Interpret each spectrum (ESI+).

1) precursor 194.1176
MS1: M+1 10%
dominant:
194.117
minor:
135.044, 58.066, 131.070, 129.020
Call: Ion C11H16NO2+, likely [M+H]+ of C11H15NO2; structure open. (p = 0.80). Eluted at 16.8 min. Energy setting: 20.
Fragment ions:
  m/z 194.117 precursor
  m/z 135.044 C8H7O2+
  m/z 58.066 C3H8N+
Possible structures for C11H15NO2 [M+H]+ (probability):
  1,3-Benzodioxolylbutanamine, CCC(N)Cc1ccc2c(c1)OCO2: 28%
  3-[[ethyl(methyl)amino]methyl]benzoic acid, CCN(C)Cc1cccc(C(=O)O)c1: 3%
  other: 69%

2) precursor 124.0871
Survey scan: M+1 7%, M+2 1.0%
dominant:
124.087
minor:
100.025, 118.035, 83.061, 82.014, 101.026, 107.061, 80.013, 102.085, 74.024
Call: Composition C6H10N3+; not identified further. Eluted at 16.8 min. Energy setting: 20.

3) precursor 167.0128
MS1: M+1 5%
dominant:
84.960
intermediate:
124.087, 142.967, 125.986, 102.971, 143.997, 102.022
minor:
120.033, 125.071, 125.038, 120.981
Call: Likely calcium adduct ion: CaC5H7N2O2+. (p = 0.89). Eluted at 16.8 min. Energy setting: 20.

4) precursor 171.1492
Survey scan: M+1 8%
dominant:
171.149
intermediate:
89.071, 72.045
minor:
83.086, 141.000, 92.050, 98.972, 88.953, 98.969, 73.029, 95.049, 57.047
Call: [M+H]+ of C9H18N2O; best candidate, uncertain: 3-Cyclohexyl-1,1-dimethylurea, CN(C)C(=O)NC1CCCCC1. (p = 0.65). Eluted at 16.8 min. Energy setting: 20.
Fragment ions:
  m/z 171.149 precursor
  m/z 92.050 C6H6N+
  m/z 89.071 C3H9N2O+
  m/z 83.086 C6H11+
  m/z 72.045 C3H6NO+
Possible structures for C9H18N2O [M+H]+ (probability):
  3-Cyclohexyl-1,1-dimethylurea, CN(C)C(=O)NC1CCCCC1: 65%
  other: 35%

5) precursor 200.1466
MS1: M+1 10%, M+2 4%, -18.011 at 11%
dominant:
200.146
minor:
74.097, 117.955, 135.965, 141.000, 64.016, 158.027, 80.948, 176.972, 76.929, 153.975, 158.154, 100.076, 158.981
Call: No confident formula. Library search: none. Eluted at 16.7 min. Energy setting: 20.

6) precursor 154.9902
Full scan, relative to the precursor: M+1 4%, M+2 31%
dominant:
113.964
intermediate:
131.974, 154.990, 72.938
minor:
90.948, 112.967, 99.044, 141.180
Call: Likely inorganic or metal-containing ion. (p = 0.80). Eluted at 16.8 min. Energy setting: 20.

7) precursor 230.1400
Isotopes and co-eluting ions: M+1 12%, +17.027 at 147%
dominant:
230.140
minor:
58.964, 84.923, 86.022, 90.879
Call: Composition C12H16N5+; not identified further. A better scan would help confirm this. Eluted at 16.8 min. Energy setting: 20.

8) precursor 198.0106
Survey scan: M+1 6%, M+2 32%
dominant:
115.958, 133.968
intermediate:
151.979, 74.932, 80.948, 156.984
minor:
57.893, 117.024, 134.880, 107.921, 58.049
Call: Likely inorganic or metal-containing ion. (p = 0.80). Eluted at 16.7 min. Energy setting: 20.

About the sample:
Acquired on: Thermo Q Exactive HF hybrid Orbitrap
This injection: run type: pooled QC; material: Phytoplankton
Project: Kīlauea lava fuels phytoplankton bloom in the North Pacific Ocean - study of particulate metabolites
